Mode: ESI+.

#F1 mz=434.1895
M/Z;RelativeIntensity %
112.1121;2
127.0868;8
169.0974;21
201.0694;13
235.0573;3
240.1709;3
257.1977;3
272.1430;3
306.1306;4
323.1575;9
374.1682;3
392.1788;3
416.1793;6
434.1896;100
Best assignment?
C17H32N5O4S2+; most likely C17H31N5O4S2 as [M+H]+. No structure assigned. Class: Carboxylic acids and derivatives. (p = 0.86). Retention 45 s.
Assigned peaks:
112.1121 = C7H14N+
127.0868 = C6H11N2O+
169.0974 = C8H13N2O2+
240.1709 = C12H22N3O2+
257.1977 = C12H25N4O2+
272.1430 = C12H22N3O2S+
306.1306 = C12H24N3O2S2+
323.1575 = C12H27N4O2S2+
374.1682 = C15H28N5O2S2+ loss of C2H4O2
392.1788 = C15H30N5O3S2+ loss of C2H2O
416.1793 = C17H30N5O3S2+ loss of H2O
434.1896 = C17H32N5O4S2+ (precursor)

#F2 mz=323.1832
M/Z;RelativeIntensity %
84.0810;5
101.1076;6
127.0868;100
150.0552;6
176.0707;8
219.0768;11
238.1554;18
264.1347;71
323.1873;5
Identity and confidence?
Ion formula probably C14H23N6O3+. (p = 0.58). Retention 45 s.
Assigned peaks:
84.0810 = C5H10N+
101.1076 = C5H13N2+
127.0868 = C6H11N2O+
150.0552 = C8H8NO2+
176.0707 = C10H10NO2+
219.0768 = C11H11N2O3+
238.1554 = C12H20N3O2+ loss of C2H3N3O
264.1347 = C13H18N3O3+ loss of CH5N3

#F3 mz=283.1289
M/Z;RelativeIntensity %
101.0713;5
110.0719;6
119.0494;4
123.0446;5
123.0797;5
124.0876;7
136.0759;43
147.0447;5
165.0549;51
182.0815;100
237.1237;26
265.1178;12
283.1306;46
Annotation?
Tentatively Thr-Tyr, CC(O)C(N)C(=O)NC(Cc1ccc(O)cc1)C(=O)O or a related isomer (C13H18N2O5, [M+H]+). Class: Carboxylic acids and derivatives. (p = 0.67). Retention 48 s.
Assigned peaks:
101.0713 = C4H9N2O+
119.0494 = C8H7O+
123.0446 = C7H7O2+
123.0797 = C8H11O+
136.0759 = C8H10NO+
147.0447 = C9H7O2+
165.0549 = C9H9O3+
182.0815 = C9H12NO3+
237.1237 = C12H17N2O3+ loss of CH2O2
265.1178 = C13H17N2O4+ loss of H2O
283.1306 = C13H19N2O5+ (precursor)
Chance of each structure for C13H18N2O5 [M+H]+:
0.67 Thr-Tyr, CC(O)C(N)C(=O)NC(Cc1ccc(O)cc1)C(=O)O
0.33 something else

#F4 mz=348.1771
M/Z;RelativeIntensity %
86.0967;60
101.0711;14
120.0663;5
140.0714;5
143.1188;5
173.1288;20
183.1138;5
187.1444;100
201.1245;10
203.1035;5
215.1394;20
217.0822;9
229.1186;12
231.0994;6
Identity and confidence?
Tentatively Ile-Thr-Asp, CCC(C)C(N)C(=O)NC(C(=O)NC(CC(=O)O)C(=O)O)C(C)O or a related isomer (C14H25N3O7, [M+H]+). Class: Polypeptides. (p = 0.51). Retention 49 s.
Assigned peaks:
86.0967 = C5H12N+
101.0711 = C4H9N2O+
120.0663 = C4H10NO3+
140.0714 = C7H10NO2+
143.1188 = C7H15N2O+
173.1288 = C8H17N2O2+
183.1138 = C9H15N2O2+
187.1444 = C9H19N2O2+
201.1245 = C9H17N2O3+
203.1035 = C8H15N2O4+
215.1394 = C10H19N2O3+
217.0822 = C8H13N2O5+
229.1186 = C10H17N2O4+

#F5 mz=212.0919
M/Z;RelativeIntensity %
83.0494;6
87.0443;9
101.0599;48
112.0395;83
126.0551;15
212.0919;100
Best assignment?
C10H14NO4+; most likely C10H13NO4 as [M+H]+. No structure assigned. A better scan would help confirm this. (p = 0.79). Retention 49 s.
Assigned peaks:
83.0494 = C5H7O+
87.0443 = C4H7O2+
101.0599 = C5H9O2+
112.0395 = C5H6NO2+
126.0551 = C6H8NO2+ loss of C4H6O2
212.0919 = C10H14NO4+ (precursor)
Chance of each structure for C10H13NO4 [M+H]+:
0.10 4-(3-hydroxy-2-methyl-4-oxo-1-pyridinyl)butanoic acid, Cc1c(O)c(=O)ccn1CCCC(=O)O
0.04 4-[5-hydroxy-2-(hydroxymethyl)pyridin-1-ium-1-yl]butanoate, O=C([O-])CCC[n+]1cc(O)ccc1CO
0.86 something else

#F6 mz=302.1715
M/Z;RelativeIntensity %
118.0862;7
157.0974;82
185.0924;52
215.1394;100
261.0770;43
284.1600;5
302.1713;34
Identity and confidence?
Tentatively Ser-Pro-Val, CC(C)C(NC(=O)C1CCCN1C(=O)C(N)CO)C(=O)O or a related isomer (C13H23N3O5, [M+H]+). Class: Carboxylic acids and derivatives. (p = 0.69). Retention 50 s.
Assigned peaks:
118.0862 = C5H12NO2+
157.0974 = C7H13N2O2+
185.0924 = C8H13N2O3+
215.1394 = C10H19N2O3+ loss of C3H5NO2
284.1600 = C13H22N3O4+ loss of H2O
302.1713 = C13H24N3O5+ (precursor)
Chance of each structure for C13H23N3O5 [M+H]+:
0.69 Ser-Pro-Val, CC(C)C(NC(=O)C1CCCN1C(=O)C(N)CO)C(=O)O
0.31 something else

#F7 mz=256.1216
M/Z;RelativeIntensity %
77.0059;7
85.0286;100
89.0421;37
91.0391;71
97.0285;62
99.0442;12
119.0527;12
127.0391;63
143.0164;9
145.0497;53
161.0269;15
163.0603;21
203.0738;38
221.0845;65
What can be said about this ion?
[M+NH4]+ of C9H18O5S; best candidate, uncertain: IPTG, CC(C)SC1OC(CO)C(O)C(O)C1O. Class: Organooxygen compounds. (p = 0.59). Retention 51 s.
Assigned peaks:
77.0059 = C2H5OS+
85.0286 = C4H5O2+
89.0421 = C4H9S+
91.0391 = C3H7O3+
97.0285 = C5H5O2+
99.0442 = C5H7O2+
119.0527 = C5H11OS+
127.0391 = C6H7O3+
143.0164 = C6H7O2S+
145.0497 = C6H9O4+
161.0269 = C6H9O3S+ loss of C3H13NO2
163.0603 = C6H11O5+ loss of C3H11NS
203.0738 = C9H15O3S+ loss of 2 H2O + NH3
221.0845 = C9H17O4S+ loss of H2O + NH3
Chance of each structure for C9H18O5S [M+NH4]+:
0.59 IPTG, CC(C)SC1OC(CO)C(O)C(O)C1O
0.11 2-(hydroxymethyl)-6-propylsulfanyloxane-3,4,5-triol, CCCSC1OC(CO)C(O)C(O)C1O
0.04 CC(C)SC1OC(C(O)CO)C(O)C1O
0.03 CCCSC1OC(C(O)CO)C(O)C1O
0.23 something else

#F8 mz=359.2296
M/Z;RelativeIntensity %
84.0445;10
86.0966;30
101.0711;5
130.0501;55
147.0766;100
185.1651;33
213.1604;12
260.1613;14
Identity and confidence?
C16H31N4O5+; most likely C16H30N4O5 as [M+H]+. No structure assigned. Class: Polypeptides. (p = 0.97). Retention 55 s.
Assigned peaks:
84.0445 = C4H6NO+
86.0966 = C5H12N+
101.0711 = C4H9N2O+
130.0501 = C5H8NO3+
147.0766 = C5H11N2O3+
185.1651 = C10H21N2O+
213.1604 = C11H21N2O2+
260.1613 = C11H22N3O4+ loss of C5H9NO
Chance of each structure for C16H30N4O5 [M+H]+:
0.21 Val-Leu-Gln, CC(C)CC(NC(=O)C(N)C(C)C)C(=O)NC(CCC(N)=O)C(=O)O
0.12 Val-Ile-Gln, CCC(C)C(NC(=O)C(N)C(C)C)C(=O)NC(CCC(N)=O)C(=O)O
0.67 something else

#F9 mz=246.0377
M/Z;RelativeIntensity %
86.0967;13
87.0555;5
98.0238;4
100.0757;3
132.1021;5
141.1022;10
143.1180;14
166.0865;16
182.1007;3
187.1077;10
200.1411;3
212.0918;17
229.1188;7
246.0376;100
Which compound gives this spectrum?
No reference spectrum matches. No confident formula. By mass alone: 98.0238 C4H4NO2+, 87.0555 C3H7N2O+. Retention 55 s.

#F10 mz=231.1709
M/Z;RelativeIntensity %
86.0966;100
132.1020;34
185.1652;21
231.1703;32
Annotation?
C11H23N2O3+; most likely C11H22N2O3 as [M+H]+. No structure assigned. Class: Carboxylic acids and derivatives. (p = 0.98). Retention 98 s.
Assigned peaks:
86.0966 = C5H12N+
132.1020 = C6H14NO2+ loss of C5H9NO
185.1652 = C10H21N2O+ loss of CH2O2
231.1703 = C11H23N2O3+ (precursor)
Chance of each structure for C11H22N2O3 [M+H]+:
0.25 Valylleucine, CC(C)CC(NC(=O)C(N)C(C)C)C(=O)O
0.11 ValylIsoleucine, CCC(C)C(NC(=O)C(N)C(C)C)C(=O)O
0.04 Leucylvaline, CC(C)CC(N)C(=O)NC(C(=O)O)C(C)C
0.60 something else

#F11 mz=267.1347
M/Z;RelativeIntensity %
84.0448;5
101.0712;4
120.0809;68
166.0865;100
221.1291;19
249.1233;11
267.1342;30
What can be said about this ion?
Likely H-Thr-Phe-OH, CC(O)C(N)C(=O)NC(Cc1ccccc1)C(=O)O or a close isomer (C13H18N2O4, [M+H]+). Class: Carboxylic acids and derivatives. (p = 0.86). Retention 108 s.
Assigned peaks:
84.0448 = C4H6NO+
101.0712 = C4H9N2O+
120.0809 = C8H10N+
166.0865 = C9H12NO2+
221.1291 = C12H17N2O2+ loss of CH2O2
249.1233 = C13H17N2O3+ loss of H2O
267.1342 = C13H19N2O4+ (precursor)
Chance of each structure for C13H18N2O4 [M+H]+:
0.86 H-Thr-Phe-OH, CC(O)C(N)C(=O)NC(Cc1ccccc1)C(=O)O
0.14 something else

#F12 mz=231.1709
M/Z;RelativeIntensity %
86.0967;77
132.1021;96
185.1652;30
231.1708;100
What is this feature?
C11H23N2O3+; most likely C11H22N2O3 as [M+H]+. No structure assigned. Class: Carboxylic acids and derivatives. (p = 0.96). Retention 119 s.
Assigned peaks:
86.0967 = C5H12N+
132.1021 = C6H14NO2+ loss of C5H9NO
185.1652 = C10H21N2O+ loss of CH2O2
231.1708 = C11H23N2O3+ (precursor)
Chance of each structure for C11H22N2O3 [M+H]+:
0.30 CCCCNCC(=O)NC(C(=O)O)C(C)C
0.12 Leucylvaline, CC(C)CC(N)C(=O)NC(C(=O)O)C(C)C
0.07 H-Ile-Val-OH, CCC(C)C(N)C(=O)NC(C(=O)O)C(C)C
0.04 Valylleucine, CC(C)CC(NC(=O)C(N)C(C)C)C(=O)O
0.47 something else

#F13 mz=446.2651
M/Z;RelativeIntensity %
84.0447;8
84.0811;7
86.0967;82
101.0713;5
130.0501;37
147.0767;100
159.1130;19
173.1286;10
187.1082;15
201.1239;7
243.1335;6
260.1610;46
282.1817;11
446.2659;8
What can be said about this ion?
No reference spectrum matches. Candidate ion formulas, none certain: C24H36N3O5+ (score 0.12, explains 97%). By mass alone: 173.1286 C8H17N2O2+, 159.1130 C7H15N2O2+, 147.0767 C5H11N2O3+, 130.0501 C5H8NO3+, 101.0713 C4H9N2O+, 86.0967 C5H12N+, 84.0811 C5H10N+, 84.0447 C4H6NO+. Often a marker: 86.0967 (leucine or isoleucine immonium); isomers are possible. Retention 121 s.

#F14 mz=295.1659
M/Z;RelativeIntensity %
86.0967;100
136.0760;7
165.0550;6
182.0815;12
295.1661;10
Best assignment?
Tentatively H-Leu-Tyr-OH, CC(C)CC(N)C(=O)NC(Cc1ccc(O)cc1)C(=O)O or a related isomer (C15H22N2O4, [M+H]+). Class: Carboxylic acids and derivatives. (p = 0.65). Retention 122 s.
Assigned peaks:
86.0967 = C5H12N+
136.0760 = C8H10NO+
165.0550 = C9H9O3+
182.0815 = C9H12NO3+
295.1661 = C15H23N2O4+ (precursor)
Chance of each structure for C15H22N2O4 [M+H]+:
0.65 H-Leu-Tyr-OH, CC(C)CC(N)C(=O)NC(Cc1ccc(O)cc1)C(=O)O
0.11 Ile-Tyr, CCC(C)C(N)C(=O)NC(Cc1ccc(O)cc1)C(=O)O
0.24 something else

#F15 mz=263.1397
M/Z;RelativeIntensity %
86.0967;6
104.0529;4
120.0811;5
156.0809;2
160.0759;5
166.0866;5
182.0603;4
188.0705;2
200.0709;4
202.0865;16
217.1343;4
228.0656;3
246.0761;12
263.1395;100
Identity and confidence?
Ion formula probably C14H19N2O3+. A better scan would help confirm this. (p = 0.74). Retention 122 s.
Assigned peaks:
86.0967 = C5H12N+
120.0811 = C8H10N+
156.0809 = C11H10N+
160.0759 = C10H10NO+
166.0866 = C9H12NO2+ loss of C5H7NO
182.0603 = C12H8NO+ loss of C2H11NO2
188.0705 = C11H10NO2+ loss of C3H9NO
200.0709 = C12H10NO2+ loss of C2H9NO
202.0865 = C12H12NO2+ loss of C2H7NO
217.1343 = C13H17N2O+ loss of CH2O2
263.1395 = C14H19N2O3+ (precursor)

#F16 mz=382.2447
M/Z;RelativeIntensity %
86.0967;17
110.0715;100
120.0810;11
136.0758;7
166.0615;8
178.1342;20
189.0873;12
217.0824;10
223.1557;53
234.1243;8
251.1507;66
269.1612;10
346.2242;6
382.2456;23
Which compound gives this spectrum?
Tentatively CCC(C)C(NC(=O)C(NC(=O)C(N)Cc1cnc[nH]1)C(C)CC)C(=O)O or a related isomer (C18H31N5O4, [M+H]+). Class: Polypeptides. (p = 0.52). Retention 123 s.
Assigned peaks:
86.0967 = C5H12N+
110.0715 = C5H8N3+
120.0810 = C8H10N+
136.0758 = C8H10NO+
166.0615 = C7H8N3O2+
178.1342 = C10H16N3+
189.0873 = C7H13N2O4+
223.1557 = C11H19N4O+
234.1243 = C12H16N3O2+
251.1507 = C12H19N4O2+
269.1612 = C12H21N4O3+
346.2242 = C18H28N5O2+ loss of 2 H2O
382.2456 = C18H32N5O4+ (precursor)
Chance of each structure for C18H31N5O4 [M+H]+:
0.16 CC(C)CC(NC(=O)C(CC(C)C)NC(=O)C(N)Cc1cnc[nH]1)C(=O)O
0.08 CCC(C)C(NC(=O)C(CC(C)C)NC(=O)C(N)Cc1cnc[nH]1)C(=O)O
0.08 CCC(C)C(NC(=O)C(NC(=O)C(N)Cc1cnc[nH]1)C(C)CC)C(=O)O
0.06 CCC(C)C(NC(=O)C(N)Cc1cnc[nH]1)C(=O)NC(CC(C)C)C(=O)O
0.62 something else

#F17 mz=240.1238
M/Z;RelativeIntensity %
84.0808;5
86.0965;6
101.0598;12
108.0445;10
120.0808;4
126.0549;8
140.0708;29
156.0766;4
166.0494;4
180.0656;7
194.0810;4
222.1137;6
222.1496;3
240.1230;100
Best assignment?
C12H18NO4+; most likely C12H17NO4 as [M+H]+. No structure assigned. A better scan would help confirm this. (p = 0.84). Retention 124 s.
Assigned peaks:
84.0808 = C5H10N+
86.0965 = C5H12N+
101.0598 = C5H9O2+
108.0445 = C6H6NO+
120.0808 = C8H10N+
126.0549 = C6H8NO2+
140.0708 = C7H10NO2+
166.0494 = C8H8NO3+ loss of C4H10O
180.0656 = C9H10NO3+ loss of C3H8O
194.0810 = C10H12NO3+ loss of C2H6O
222.1137 = C12H16NO3+ loss of H2O
240.1230 = C12H18NO4+ (precursor)
Chance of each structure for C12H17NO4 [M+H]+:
0.25 5-hydroxy-N-(3-hydroxy-4-methoxyphenyl)pentanamide, COc1ccc(NC(=O)CCCCO)cc1O
0.03 O=C(CCCCCO)Nc1ccc(O)c(O)c1 (in silico)
0.72 something else

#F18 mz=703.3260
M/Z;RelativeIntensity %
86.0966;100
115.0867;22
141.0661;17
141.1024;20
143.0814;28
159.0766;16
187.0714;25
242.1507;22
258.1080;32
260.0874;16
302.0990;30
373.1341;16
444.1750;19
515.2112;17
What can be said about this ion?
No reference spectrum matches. No confident formula. By mass alone: 159.0766 C6H11N2O3+, 143.0814 C6H11N2O2+, 141.1024 C7H13N2O+, 141.0661 C6H9N2O2+, 115.0867 C5H11N2O+, 86.0966 C5H12N+. Often a marker: 86.0966 (leucine or isoleucine immonium); isomers are possible. Retention 125 s.

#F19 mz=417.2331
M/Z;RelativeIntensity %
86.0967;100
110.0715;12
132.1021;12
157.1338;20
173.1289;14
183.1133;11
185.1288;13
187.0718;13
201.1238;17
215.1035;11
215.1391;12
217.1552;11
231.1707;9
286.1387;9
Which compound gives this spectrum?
C18H33N4O7+; most likely C18H32N4O7 as [M+H]+. No structure assigned. (p = 0.86). Retention 125 s.
Assigned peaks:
86.0967 = C5H12N+
110.0715 = C5H8N3+
132.1021 = C6H14NO2+
157.1338 = C8H17N2O+
173.1289 = C8H17N2O2+
183.1133 = C9H15N2O2+
185.1288 = C9H17N2O2+
187.0718 = C7H11N2O4+
201.1238 = C9H17N2O3+
215.1035 = C9H15N2O4+
215.1391 = C10H19N2O3+
217.1552 = C10H21N2O3+
231.1707 = C11H23N2O3+

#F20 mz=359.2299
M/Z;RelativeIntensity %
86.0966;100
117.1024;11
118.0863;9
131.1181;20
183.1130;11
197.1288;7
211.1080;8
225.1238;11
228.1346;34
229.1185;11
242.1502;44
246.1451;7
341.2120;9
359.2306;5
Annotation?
Tentatively Leu-Gln-Val, CC(C)CC(N)C(=O)NC(CCC(N)=O)C(=O)NC(C(=O)O)C(C)C or a related isomer (C16H30N4O5, [M+H]+). (p = 0.52). Retention 125 s.
Assigned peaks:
86.0966 = C5H12N+
117.1024 = C5H13N2O+
118.0863 = C5H12NO2+
131.1181 = C6H15N2O+
183.1130 = C9H15N2O2+
197.1288 = C10H17N2O2+
211.1080 = C10H15N2O3+
225.1238 = C11H17N2O3+
228.1346 = C10H18N3O3+
229.1185 = C10H17N2O4+
242.1502 = C11H20N3O3+
246.1451 = C10H20N3O4+
359.2306 = C16H31N4O5+ (precursor)
Chance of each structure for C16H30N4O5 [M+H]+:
0.07 Leu-Gln-Val, CC(C)CC(N)C(=O)NC(CCC(N)=O)C(=O)NC(C(=O)O)C(C)C
0.05 Val-Gln-Ile, CCC(C)C(NC(=O)C(CCC(N)=O)NC(=O)C(N)C(C)C)C(=O)O
0.04 Val-Gln-Leu, CC(C)CC(NC(=O)C(CCC(N)=O)NC(=O)C(N)C(C)C)C(=O)O
0.84 something else

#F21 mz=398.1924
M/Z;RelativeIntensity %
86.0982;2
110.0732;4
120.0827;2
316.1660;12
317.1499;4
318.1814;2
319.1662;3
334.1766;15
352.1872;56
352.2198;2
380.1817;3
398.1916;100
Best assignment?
Ion formula probably C18H28N3O7+. (p = 0.64). Retention 126 s.
Assigned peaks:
316.1660 = C17H22N3O3+ loss of CH6O4
317.1499 = C17H21N2O4+ loss of CH7NO3
318.1814 = C17H24N3O3+ loss of CH4O4
319.1662 = C17H23N2O4+ loss of CH5NO3
334.1766 = C17H24N3O4+ loss of CH2O2 + H2O
352.1872 = C17H26N3O5+ loss of CH2O2
380.1817 = C18H26N3O6+ loss of H2O
398.1916 = C18H28N3O7+ (precursor)

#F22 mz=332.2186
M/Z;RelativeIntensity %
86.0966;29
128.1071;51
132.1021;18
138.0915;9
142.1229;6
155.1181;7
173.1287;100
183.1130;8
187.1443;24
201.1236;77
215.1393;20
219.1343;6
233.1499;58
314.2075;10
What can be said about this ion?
C15H30N3O5+; most likely C15H29N3O5 as [M+H]+. No structure assigned. Class: Polypeptides. (p = 1.00). Retention 126 s.
Assigned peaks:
86.0966 = C5H12N+
128.1071 = C7H14NO+
132.1021 = C6H14NO2+
138.0915 = C8H12NO+
142.1229 = C8H16NO+
155.1181 = C8H15N2O+
173.1287 = C8H17N2O2+
183.1130 = C9H15N2O2+
187.1443 = C9H19N2O2+
201.1236 = C9H17N2O3+
215.1393 = C10H19N2O3+
219.1343 = C9H19N2O4+
233.1499 = C10H21N2O4+ loss of C5H9NO
314.2075 = C15H28N3O4+ loss of H2O
Chance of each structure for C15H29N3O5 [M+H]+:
0.08 Val-Thr-Ile, CCC(C)C(NC(=O)C(NC(=O)C(N)C(C)C)C(C)O)C(=O)O
0.06 Val-Thr-Leu, CC(C)CC(NC(=O)C(NC(=O)C(N)C(C)C)C(C)O)C(=O)O
0.86 something else

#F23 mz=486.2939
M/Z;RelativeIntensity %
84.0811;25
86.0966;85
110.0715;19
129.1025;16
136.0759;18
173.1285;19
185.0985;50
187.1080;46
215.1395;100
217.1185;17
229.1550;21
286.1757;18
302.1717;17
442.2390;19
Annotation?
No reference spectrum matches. No confident formula. By mass alone: 173.1285 C8H17N2O2+, 136.0759 C8H10NO+, 129.1025 C6H13N2O+, 110.0715 C5H8N3+, 86.0966 C5H12N+, 84.0811 C5H10N+. Often a marker: 136.0759 (tyrosine immonium), 110.0715 (histidine immonium), 86.0966 (leucine or isoleucine immonium); isomers are possible. Retention 127 s.

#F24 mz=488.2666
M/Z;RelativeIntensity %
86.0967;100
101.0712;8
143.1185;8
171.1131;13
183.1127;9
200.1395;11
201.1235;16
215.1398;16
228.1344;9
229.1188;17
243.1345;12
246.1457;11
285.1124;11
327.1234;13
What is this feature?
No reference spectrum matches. No confident formula. By mass alone: 171.1131 C8H15N2O2+, 143.1185 C7H15N2O+, 101.0712 C4H9N2O+, 86.0967 C5H12N+. Often a marker: 86.0967 (leucine or isoleucine immonium); isomers are possible. Retention 127 s.

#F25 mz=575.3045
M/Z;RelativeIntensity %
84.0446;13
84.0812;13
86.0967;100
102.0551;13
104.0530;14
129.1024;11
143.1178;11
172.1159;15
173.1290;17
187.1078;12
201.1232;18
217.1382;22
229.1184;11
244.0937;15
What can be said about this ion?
C24H43N6O10+; most likely C24H42N6O10 as [M+H]+. No structure assigned. Class: Carboxylic acids and derivatives. A better scan would help confirm this. (p = 0.90). Retention 127 s.
Assigned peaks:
84.0446 = C4H6NO+
84.0812 = C5H10N+
86.0967 = C5H12N+
102.0551 = C4H8NO2+
129.1024 = C6H13N2O+
143.1178 = C7H15N2O+
173.1290 = C8H17N2O2+
187.1078 = C8H15N2O3+
201.1232 = C9H17N2O3+
229.1184 = C10H17N2O4+
244.0937 = C9H14N3O5+

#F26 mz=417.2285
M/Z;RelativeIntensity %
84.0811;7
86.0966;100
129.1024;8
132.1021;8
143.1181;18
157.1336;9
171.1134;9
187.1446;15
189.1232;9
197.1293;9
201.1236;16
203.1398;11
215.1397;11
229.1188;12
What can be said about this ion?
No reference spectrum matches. Candidate ion formulas, none certain: C17H33N6O4S+ (score 0.24, explains 100%). By mass alone: 171.1134 C8H15N2O2+, 157.1336 C8H17N2O+, 143.1181 C7H15N2O+, 132.1021 C6H14NO2+, 129.1024 C6H13N2O+, 86.0966 C5H12N+, 84.0811 C5H10N+. Often a marker: 86.0966 (leucine or isoleucine immonium); isomers are possible. Retention 127 s.

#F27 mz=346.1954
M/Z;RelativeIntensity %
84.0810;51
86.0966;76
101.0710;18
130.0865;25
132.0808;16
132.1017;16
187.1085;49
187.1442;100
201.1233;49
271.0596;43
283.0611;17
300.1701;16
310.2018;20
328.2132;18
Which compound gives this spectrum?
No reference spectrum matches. No confident formula. By mass alone: 132.1017 C6H14NO2+, 132.0808 C9H10N+, 130.0865 C6H12NO2+, 101.0710 C4H9N2O+, 86.0966 C5H12N+, 84.0810 C5H10N+. Often a marker: 86.0966 (leucine or isoleucine immonium), 84.0810 (lysine or pipecolate immonium); isomers are possible. Retention 127 s.

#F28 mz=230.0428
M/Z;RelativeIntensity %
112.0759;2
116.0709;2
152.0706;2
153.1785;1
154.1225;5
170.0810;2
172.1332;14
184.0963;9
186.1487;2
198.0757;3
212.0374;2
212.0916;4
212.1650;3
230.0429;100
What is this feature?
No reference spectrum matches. No confident formula. By mass alone: 116.0709 C5H10NO2+. Retention 128 s.

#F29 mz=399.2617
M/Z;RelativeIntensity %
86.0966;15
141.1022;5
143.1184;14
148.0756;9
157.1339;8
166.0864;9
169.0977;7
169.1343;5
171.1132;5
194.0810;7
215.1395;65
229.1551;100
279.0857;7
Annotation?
Tentatively CCC(C)C(NC(=O)C1CCCN1C(=O)C(NC(=O)C(C)N)C(C)C)C(=O)O or a related isomer (C19H34N4O5, [M+H]+). (p = 0.51). Retention 128 s.
Assigned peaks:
86.0966 = C5H12N+
141.1022 = C7H13N2O+
143.1184 = C7H15N2O+
148.0756 = C9H10NO+
157.1339 = C8H17N2O+
166.0864 = C9H12NO2+
169.0977 = C8H13N2O2+
169.1343 = C9H17N2O+
171.1132 = C8H15N2O2+
194.0810 = C10H12NO3+
215.1395 = C10H19N2O3+
229.1551 = C11H21N2O3+
Chance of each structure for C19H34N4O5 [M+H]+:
0.18 CCC(C)C(NC(=O)C1CCCN1C(=O)C(NC(=O)C(C)N)C(C)C)C(=O)O
0.82 something else

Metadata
Sample origin: Mus musculus
Mass spectrometer: Q Exactive
Preparation in this study: Fecal extracts analysed by untargeted LC-MS/MS on a Q Exactive.
Treatment: vehicle
Material: feces
Medium: normal chow diet
Study: BSH diet mouse fecal QE
